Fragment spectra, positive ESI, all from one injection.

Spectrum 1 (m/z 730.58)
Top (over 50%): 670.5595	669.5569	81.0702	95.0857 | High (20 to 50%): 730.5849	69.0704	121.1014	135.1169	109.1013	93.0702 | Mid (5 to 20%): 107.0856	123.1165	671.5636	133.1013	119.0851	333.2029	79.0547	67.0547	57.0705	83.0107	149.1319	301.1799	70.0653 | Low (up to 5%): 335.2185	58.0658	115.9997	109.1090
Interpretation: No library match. No formula scored well. Small ions: 123.1165 C9H15+, 119.0851 C9H11+, 109.1013 C8H13+, 107.0856 C8H11+, 95.0857 C7H11+, 93.0702 C7H9+, 81.0702 C6H9+, 79.0547 C6H7+, 70.0653 C4H8N+, 69.0704 C5H9+, 67.0547 C5H7+. Elutes at 10.2 min.

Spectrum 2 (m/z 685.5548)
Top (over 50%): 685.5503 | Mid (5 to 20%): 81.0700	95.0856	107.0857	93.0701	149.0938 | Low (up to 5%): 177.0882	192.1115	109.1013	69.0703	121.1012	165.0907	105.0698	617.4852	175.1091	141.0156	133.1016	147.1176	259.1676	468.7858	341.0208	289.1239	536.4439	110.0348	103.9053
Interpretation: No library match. No formula scored well. Small ions: 110.0348 C4H4N3O+, 109.1013 C8H13+, 107.0857 C8H11+, 105.0698 C8H9+, 95.0856 C7H11+, 93.0701 C7H9+, 81.0700 C6H9+, 69.0703 C5H9+. Elutes at 10.2 min.

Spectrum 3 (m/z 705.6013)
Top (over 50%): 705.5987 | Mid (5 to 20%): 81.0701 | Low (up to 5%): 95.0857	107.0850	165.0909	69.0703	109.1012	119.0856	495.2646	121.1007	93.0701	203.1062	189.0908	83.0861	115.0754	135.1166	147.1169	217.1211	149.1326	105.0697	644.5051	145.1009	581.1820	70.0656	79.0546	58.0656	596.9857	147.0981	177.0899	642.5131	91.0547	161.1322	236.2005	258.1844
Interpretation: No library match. No formula scored well. Small ions: 161.1322 C12H17+, 149.1326 C11H17+, 147.1169 C11H15+, 145.1009 C11H13+, 119.0856 C9H11+, 115.0754 C6H11O2+, 109.1012 C8H13+, 105.0697 C8H9+, 95.0857 C7H11+, 93.0701 C7H9+, 91.0547 C7H7+, 83.0861 C6H11+, 81.0701 C6H9+, 79.0546 C6H7+, 70.0656 C4H8N+, 69.0703 C5H9+, 58.0656 C3H8N+. Elutes at 10.2 min.

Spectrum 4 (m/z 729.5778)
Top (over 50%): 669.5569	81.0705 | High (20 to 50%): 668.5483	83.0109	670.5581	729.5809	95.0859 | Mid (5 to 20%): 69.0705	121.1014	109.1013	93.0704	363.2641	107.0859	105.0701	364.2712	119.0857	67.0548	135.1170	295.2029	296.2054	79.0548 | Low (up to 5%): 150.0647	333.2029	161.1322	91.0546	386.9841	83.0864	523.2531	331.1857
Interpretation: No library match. No formula scored well. Small ions: 119.0857 C9H11+, 109.1013 C8H13+, 107.0859 C8H11+, 105.0701 C8H9+, 95.0859 C7H11+, 93.0704 C7H9+. Elutes at 10.3 min.

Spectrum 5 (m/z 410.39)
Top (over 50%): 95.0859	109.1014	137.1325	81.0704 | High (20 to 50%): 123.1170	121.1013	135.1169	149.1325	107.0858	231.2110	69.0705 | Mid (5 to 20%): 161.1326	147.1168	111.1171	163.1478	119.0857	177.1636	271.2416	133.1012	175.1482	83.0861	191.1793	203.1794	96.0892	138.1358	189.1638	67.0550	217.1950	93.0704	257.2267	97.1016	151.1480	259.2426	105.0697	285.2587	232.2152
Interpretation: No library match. No formula scored well. Small ions: 163.1478 C12H19+, 161.1326 C12H17+, 151.1480 C11H19+, 149.1325 C11H17+, 147.1168 C11H15+, 137.1325 C10H17+, 123.1170 C9H15+, 119.0857 C9H11+, 111.1171 C8H15+, 109.1014 C8H13+, 107.0858 C8H11+, 105.0697 C8H9+, 97.1016 C7H13+, 95.0859 C7H11+, 93.0704 C7H9+, 81.0704 C6H9+. Elutes at 10.3 min.

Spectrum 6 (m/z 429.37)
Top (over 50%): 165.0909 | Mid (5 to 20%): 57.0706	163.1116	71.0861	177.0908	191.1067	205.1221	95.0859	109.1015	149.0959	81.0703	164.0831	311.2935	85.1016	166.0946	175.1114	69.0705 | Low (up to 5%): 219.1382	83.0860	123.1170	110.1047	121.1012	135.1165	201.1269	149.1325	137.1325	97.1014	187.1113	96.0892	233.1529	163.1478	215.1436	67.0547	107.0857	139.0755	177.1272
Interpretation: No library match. No formula scored well. Small ions: 163.1116 C11H15O+, 149.0959 C10H13O+, 109.1015 C8H13+, 95.0859 C7H11+, 85.1016 C6H13+, 81.0703 C6H9+. Elutes at 10.3 min.

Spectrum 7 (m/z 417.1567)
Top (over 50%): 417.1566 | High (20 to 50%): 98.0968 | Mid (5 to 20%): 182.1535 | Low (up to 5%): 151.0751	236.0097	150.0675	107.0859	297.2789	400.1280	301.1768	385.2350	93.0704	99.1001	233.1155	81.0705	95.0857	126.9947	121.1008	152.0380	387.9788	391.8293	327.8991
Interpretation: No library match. No formula scored well. Small ions: 107.0859 C8H11+, 98.0968 C6H12N+. Elutes at 10.3 min.

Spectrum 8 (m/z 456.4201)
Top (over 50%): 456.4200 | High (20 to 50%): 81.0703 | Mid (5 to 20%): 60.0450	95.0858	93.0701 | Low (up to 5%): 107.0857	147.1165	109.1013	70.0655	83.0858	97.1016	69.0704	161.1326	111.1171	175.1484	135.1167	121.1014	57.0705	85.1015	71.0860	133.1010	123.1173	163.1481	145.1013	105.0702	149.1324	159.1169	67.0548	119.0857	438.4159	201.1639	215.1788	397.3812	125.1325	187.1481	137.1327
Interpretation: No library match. No formula scored well. Small ions: 163.1481 C12H19+, 161.1326 C12H17+, 159.1169 C12H15+, 149.1324 C11H17+, 147.1165 C11H15+, 145.1013 C11H13+, 123.1173 C9H15+, 111.1171 C8H15+, 109.1013 C8H13+, 107.0857 C8H11+, 105.0702 C8H9+, 97.1016 C7H13+, 95.0858 C7H11+, 93.0701 C7H9+, 85.1015 C6H13+, 83.0858 C6H11+, 81.0703 C6H9+, 71.0860 C5H11+, 70.0655 C4H8N+. Elutes at 10.3 min.

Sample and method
Organism or sample type: Euphorbiaceae
Instrument: Q-Exactive Plus
Preparation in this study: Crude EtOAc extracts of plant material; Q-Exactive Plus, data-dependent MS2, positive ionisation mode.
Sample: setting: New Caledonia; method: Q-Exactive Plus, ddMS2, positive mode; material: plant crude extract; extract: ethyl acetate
Study: New Caledonian Euphorbiaceae part1
Tags: euphorbiaceae, new-caledonia
Repository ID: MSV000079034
